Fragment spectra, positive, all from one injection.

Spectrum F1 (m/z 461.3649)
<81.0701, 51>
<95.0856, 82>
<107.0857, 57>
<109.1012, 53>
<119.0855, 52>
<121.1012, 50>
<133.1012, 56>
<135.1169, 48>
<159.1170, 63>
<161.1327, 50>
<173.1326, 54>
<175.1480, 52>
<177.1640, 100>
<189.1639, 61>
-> C29H49O4+; most likely C29H48O4 as [M+H]+. No structure assigned. tR 5.1 min.

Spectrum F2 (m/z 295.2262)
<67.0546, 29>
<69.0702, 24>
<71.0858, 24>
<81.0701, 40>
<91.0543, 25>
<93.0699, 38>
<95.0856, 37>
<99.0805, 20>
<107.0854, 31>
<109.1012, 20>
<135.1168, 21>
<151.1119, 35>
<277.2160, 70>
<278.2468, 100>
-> Losses from the precursor: H2O to 277.2160. C18H31O3+; most likely C18H30O3 as [M+H]+. No structure assigned. tR 5.3 min.

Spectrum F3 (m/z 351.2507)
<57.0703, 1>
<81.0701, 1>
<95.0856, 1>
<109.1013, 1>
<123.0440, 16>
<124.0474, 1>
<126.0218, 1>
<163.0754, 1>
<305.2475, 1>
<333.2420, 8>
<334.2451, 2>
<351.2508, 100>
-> Losses from the precursor: H2O to 333.2420. Tentative composition C21H35O4+. A better scan would help confirm this. tR 5.2 min.

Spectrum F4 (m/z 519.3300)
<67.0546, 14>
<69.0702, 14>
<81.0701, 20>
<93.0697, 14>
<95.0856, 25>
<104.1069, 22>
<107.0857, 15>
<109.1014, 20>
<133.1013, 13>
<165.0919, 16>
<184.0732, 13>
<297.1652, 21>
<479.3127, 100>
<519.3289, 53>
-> Tentative composition C30H47O7+. The call may need more than this one scan. tR 5.2 min.

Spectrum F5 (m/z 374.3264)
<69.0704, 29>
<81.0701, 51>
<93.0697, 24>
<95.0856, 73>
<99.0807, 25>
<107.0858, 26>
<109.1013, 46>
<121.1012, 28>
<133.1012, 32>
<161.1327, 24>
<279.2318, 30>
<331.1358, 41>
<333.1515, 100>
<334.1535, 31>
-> By mass alone: 161.1327 C12H17+, 133.1012 C10H13+, 109.1013 C8H13+, 107.0858 C8H11+, 95.0856 C7H11+, 93.0697 C7H9+, 81.0701 C6H9+, 69.0704 C5H9+. No formula scored well. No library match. tR 5.2 min.

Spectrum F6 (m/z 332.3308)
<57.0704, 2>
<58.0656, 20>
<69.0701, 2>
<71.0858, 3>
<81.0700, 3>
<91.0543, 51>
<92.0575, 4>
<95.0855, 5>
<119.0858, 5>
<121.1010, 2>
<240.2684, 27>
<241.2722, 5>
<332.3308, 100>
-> [M]+ of C23H42N; probably Benzyl-dimethyl-tetradecylammonium, CCCCCCCCCCCCCC[N+](C)(C)Cc1ccccc1 or a near isomer. Class: Benzene and substituted derivatives. tR 5.3 min.
Chance of each structure for C23H42N [M]+: Benzyl-dimethyl-tetradecylammonium, CCCCCCCCCCCCCC[N+](C)(C)Cc1ccccc1 (0.80); something else (0.20)

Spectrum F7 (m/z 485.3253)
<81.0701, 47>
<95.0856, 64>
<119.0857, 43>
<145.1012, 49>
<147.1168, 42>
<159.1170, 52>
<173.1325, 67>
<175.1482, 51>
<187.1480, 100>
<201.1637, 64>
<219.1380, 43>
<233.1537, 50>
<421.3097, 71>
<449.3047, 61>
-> Losses from the precursor: 2 H2O to 449.3047, CH2O2 + H2O to 421.3097. By mass alone: 173.1325 C13H17+, 159.1170 C12H15+, 147.1168 C11H15+, 145.1012 C11H13+, 119.0857 C9H11+, 95.0856 C7H11+, 81.0701 C6H9+. No formula scored well. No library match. tR 5.2 min.

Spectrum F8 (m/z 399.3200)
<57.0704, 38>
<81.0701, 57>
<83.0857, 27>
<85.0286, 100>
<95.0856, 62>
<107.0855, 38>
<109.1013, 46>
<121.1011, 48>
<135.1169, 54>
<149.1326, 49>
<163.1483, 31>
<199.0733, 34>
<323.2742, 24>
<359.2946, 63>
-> By mass alone: 149.1326 C11H17+, 135.1169 C10H15+, 109.1013 C8H13+, 107.0855 C8H11+, 95.0856 C7H11+, 85.0286 C4H5O2+, 81.0701 C6H9+, 57.0704 C4H9+. No formula scored well. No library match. tR 5.3 min.

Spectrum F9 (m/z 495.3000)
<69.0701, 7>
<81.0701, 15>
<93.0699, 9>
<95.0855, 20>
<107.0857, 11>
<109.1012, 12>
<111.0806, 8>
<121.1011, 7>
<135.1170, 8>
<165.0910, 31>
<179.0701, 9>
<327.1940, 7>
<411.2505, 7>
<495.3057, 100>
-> By mass alone: 135.1170 C10H15+, 109.1012 C8H13+, 107.0857 C8H11+, 95.0855 C7H11+, 93.0699 C7H9+, 81.0701 C6H9+, 69.0701 C5H9+. No formula scored well. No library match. tR 5.1 min.

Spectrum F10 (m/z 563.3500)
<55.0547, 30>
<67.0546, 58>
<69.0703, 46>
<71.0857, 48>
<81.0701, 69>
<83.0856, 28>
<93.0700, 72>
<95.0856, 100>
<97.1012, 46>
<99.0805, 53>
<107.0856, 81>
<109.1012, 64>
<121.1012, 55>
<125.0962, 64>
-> By mass alone: 109.1012 C8H13+, 107.0856 C8H11+, 95.0856 C7H11+, 93.0700 C7H9+, 81.0701 C6H9+, 71.0857 C5H11+, 69.0703 C5H9+, 67.0546 C5H7+. Ranked ion formulas (unconfirmed): C32H52O6P+ (100% of fragment height). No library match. tR 5.1 min.

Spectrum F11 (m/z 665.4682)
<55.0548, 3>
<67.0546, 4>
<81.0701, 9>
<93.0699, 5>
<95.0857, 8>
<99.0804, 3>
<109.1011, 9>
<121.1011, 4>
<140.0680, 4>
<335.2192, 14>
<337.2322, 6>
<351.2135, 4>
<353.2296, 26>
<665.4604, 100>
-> By mass alone: 109.1011 C8H13+, 95.0857 C7H11+, 93.0699 C7H9+, 81.0701 C6H9+, 67.0546 C5H7+, 55.0548 C4H7+. No formula scored well. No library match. tR 5.0 min.

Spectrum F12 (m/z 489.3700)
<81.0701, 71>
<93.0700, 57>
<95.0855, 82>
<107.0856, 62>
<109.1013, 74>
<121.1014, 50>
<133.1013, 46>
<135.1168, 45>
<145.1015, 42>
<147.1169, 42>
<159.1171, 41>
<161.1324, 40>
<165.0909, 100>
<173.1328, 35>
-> By mass alone: 145.1015 C11H13+, 135.1168 C10H15+, 133.1013 C10H13+, 109.1013 C8H13+, 107.0856 C8H11+, 95.0855 C7H11+, 93.0700 C7H9+, 81.0701 C6H9+. Ranked ion formulas (unconfirmed): C34H49O2+ (100% of fragment height); C29H49N2O4+ (100% of fragment height). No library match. tR 5.1 min.

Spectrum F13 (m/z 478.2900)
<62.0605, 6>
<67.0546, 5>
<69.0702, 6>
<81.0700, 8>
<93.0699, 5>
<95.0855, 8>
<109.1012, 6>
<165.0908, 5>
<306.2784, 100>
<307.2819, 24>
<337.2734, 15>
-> Losses from the precursor: C2H8NO4P to 337.2734. [M+H]+ of C23H44NO7P; a weak lead is GP-NAE 18:2, CCCCCC=CCC=CCCCCCCCC(=O)NCCOP(=O)(O)OCC(O)CO or something close to it. Class: Glycerophospholipids. tR 5.0 min.
Chance of each structure for C23H44NO7P [M+H]+: GP-NAE 18:2, CCCCCC=CCC=CCCCCCCCC(=O)NCCOP(=O)(O)OCC(O)CO (0.55); something else (0.45)

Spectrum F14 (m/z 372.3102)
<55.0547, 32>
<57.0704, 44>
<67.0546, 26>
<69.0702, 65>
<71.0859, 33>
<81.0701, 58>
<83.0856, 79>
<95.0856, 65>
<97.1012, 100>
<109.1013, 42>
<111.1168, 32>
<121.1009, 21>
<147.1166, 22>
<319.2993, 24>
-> C21H42NO4+; most likely C21H38O4 as [M+NH4]+. No structure assigned. tR 5.3 min.

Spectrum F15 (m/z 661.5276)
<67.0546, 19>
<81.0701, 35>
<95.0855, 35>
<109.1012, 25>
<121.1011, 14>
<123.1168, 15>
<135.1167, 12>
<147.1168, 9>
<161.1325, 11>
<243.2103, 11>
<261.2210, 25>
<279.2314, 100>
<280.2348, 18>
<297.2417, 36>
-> By mass alone: 161.1325 C12H17+, 147.1168 C11H15+, 135.1167 C10H15+, 123.1168 C9H15+, 109.1012 C8H13+, 95.0855 C7H11+, 81.0701 C6H9+, 67.0546 C5H7+. Ranked ion formulas (unconfirmed): C37H73O9+ (95% of fragment height); C36H74N2O6P+ (95% of fragment height). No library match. tR 5.2 min.

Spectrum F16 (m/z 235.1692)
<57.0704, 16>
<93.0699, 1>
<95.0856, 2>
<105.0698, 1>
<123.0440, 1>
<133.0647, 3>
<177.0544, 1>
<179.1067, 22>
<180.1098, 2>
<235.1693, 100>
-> Losses from the precursor: C4H8 to 179.1067. Likely 3,5-Ditert-butyl-4-hydroxybenzaldehyde, CC(C)(C)c1cc(C=O)cc(C(C)(C)C)c1O (C15H22O2, [M+H]+). tR 5.2 min.
Chance of each structure for C15H22O2 [M+H]+: 3,5-Ditert-butyl-4-hydroxybenzaldehyde, CC(C)(C)c1cc(C=O)cc(C(C)(C)C)c1O (0.85); 3,5-Di-tert-butylsalicylaldehyde, CC(C)(C)c1cc(C=O)c(O)c(C(C)(C)C)c1 (0.06); something else (0.09)

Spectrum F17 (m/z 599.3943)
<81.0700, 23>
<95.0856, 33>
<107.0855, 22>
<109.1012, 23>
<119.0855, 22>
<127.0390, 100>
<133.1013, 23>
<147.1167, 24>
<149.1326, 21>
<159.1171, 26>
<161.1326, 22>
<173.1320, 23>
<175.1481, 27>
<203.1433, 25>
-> C36H55O7+; most likely C36H54O7 as [M+H]+. No structure assigned. tR 5.2 min.

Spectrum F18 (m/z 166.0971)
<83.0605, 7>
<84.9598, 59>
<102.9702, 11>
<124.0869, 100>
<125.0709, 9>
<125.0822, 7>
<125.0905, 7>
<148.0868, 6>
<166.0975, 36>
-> Losses from the precursor: C2H2O to 124.0869. C8H12N3O+; most likely C8H11N3O as [M+H]+. No structure assigned. tR 5.1 min.
Chance of each structure for C8H11N3O [M+H]+: N-(2,4-diaminophenyl)acetamide, CC(=O)Nc1ccc(N)cc1N (0.08); CC(=O)Nc1cnc(C)nc1C (in silico) (0.05); N-(2,5-dimethylpyrimidin-4-yl)acetamide, CC(=O)Nc1nc(C)ncc1C (in silico) (0.03); something else (0.84)

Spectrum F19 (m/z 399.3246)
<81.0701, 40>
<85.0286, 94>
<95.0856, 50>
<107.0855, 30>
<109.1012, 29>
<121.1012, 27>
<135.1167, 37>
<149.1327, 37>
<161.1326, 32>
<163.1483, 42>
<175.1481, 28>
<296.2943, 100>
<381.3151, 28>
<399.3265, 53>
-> Losses from the precursor: H2O to 381.3151. The ion is C27H43O2+. tR 5.1 min.

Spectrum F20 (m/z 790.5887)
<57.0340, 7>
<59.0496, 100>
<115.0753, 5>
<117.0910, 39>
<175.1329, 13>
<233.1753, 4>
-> Likely CC(O)COC(C)COC(C)COC(C)COC(C)COC(C)COC(C)COC(C)COC(C)COC(C)COC(C)COC(C)COC(C)CO (C39H80O14, [M+NH4]+). Class: Organooxygen compounds. tR 5.1 min.
Chance of each structure for C39H80O14 [M+NH4]+: CC(O)COC(C)COC(C)COC(C)COC(C)COC(C)COC(C)COC(C)COC(C)COC(C)COC(C)COC(C)COC(C)CO (0.77); something else (0.23)

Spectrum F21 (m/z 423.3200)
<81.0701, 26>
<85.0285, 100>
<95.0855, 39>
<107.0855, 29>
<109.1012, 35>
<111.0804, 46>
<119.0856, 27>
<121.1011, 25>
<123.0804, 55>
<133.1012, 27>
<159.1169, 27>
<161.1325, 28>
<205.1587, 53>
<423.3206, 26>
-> By mass alone: 161.1325 C12H17+, 159.1169 C12H15+, 133.1012 C10H13+, 119.0856 C9H11+, 109.1012 C8H13+, 107.0855 C8H11+, 95.0855 C7H11+, 85.0285 C4H5O2+. Ranked ion formulas (unconfirmed): C24H43N2O4+ (100% of fragment height). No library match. tR 5.2 min.

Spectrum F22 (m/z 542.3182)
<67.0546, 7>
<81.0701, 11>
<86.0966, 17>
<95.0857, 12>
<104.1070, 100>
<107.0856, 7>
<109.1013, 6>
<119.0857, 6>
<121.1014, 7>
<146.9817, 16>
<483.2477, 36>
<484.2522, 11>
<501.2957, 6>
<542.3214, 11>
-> Losses from the precursor: C3H9N to 483.2477. C26H50NNaO7P+; most likely C26H50NO7P as [M+Na]+. No structure assigned. Class: Glycerophospholipids. A better scan would help confirm this. tR 5.1 min.

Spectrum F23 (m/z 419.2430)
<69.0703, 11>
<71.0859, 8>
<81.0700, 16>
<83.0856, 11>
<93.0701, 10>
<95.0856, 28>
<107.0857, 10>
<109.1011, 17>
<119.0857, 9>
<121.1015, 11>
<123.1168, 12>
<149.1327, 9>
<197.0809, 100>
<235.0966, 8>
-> C24H35O6+; most likely C24H34O6 as [M+H]+. No structure assigned. Class: Prenol lipids. tR 5.3 min.

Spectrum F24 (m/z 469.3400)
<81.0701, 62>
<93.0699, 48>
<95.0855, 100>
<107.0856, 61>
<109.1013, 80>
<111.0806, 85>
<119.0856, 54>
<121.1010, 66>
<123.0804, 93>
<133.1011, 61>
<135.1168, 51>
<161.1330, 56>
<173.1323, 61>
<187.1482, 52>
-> By mass alone: 173.1323 C13H17+, 161.1330 C12H17+, 133.1011 C10H13+, 119.0856 C9H11+, 109.1013 C8H13+, 107.0856 C8H11+, 95.0855 C7H11+, 81.0701 C6H9+. Ranked ion formulas (unconfirmed): C29H45N2O3+ (100% of fragment height). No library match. tR 5.0 min.

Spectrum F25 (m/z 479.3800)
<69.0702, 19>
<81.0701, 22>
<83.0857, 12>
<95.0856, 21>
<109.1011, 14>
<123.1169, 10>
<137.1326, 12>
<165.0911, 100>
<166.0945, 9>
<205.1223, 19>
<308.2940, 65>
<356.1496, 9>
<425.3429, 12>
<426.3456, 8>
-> By mass alone: 137.1326 C10H17+, 123.1169 C9H15+, 109.1011 C8H13+, 95.0856 C7H11+, 83.0857 C6H11+, 81.0701 C6H9+, 69.0702 C5H9+. No formula scored well. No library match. tR 5.3 min.

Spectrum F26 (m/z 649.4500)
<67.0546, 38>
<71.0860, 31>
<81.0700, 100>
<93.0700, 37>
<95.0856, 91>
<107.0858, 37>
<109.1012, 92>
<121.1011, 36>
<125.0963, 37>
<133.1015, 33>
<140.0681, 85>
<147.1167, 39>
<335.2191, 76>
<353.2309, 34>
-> By mass alone: 147.1167 C11H15+, 133.1015 C10H13+, 109.1012 C8H13+, 107.0858 C8H11+, 95.0856 C7H11+, 93.0700 C7H9+, 81.0700 C6H9+, 67.0546 C5H7+. No formula scored well. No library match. tR 5.3 min.

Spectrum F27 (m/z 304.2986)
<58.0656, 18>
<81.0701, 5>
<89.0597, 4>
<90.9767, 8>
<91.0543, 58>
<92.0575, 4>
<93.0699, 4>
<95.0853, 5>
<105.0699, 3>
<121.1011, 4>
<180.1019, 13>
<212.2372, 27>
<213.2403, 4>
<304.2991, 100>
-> [M]+ of C21H38N; probably Benzododecinium, CCCCCCCCCCCC[N+](C)(C)Cc1ccccc1 or a near isomer. Class: Benzene and substituted derivatives. tR 5.3 min.
Chance of each structure for C21H38N [M]+: Benzododecinium, CCCCCCCCCCCC[N+](C)(C)Cc1ccccc1 (0.75); something else (0.25)

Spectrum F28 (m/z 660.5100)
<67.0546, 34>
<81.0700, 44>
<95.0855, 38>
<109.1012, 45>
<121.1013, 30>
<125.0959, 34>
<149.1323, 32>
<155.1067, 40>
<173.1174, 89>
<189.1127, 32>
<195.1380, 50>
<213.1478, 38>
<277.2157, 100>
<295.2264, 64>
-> By mass alone: 149.1323 C11H17+, 109.1012 C8H13+, 95.0855 C7H11+, 81.0700 C6H9+, 67.0546 C5H7+. Ranked ion formulas (unconfirmed): C40H71NO4P+ (100% of fragment height). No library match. tR 5.0 min.

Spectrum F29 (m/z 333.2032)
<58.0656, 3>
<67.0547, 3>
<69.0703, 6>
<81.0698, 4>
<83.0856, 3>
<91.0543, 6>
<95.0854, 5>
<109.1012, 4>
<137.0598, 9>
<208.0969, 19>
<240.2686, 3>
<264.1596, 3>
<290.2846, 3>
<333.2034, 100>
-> Tentative composition C18H30NaO4+. tR 5.0 min.

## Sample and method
Organism: Mus musculus
MS platform: Q Exactive
Preparation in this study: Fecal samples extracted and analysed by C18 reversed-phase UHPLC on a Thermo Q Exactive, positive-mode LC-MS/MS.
Latitude and longitude as deposited: 42.06 N, 87.67 W
Medium: regular chow diet
Time: before sleep disruption
Treatment: sleep disruption
Strain: C57BL/6N
Material: feces
Method: C18 RP UHPLC, Q Exactive, positive mode
Title: ONR MouseStudy
MassIVE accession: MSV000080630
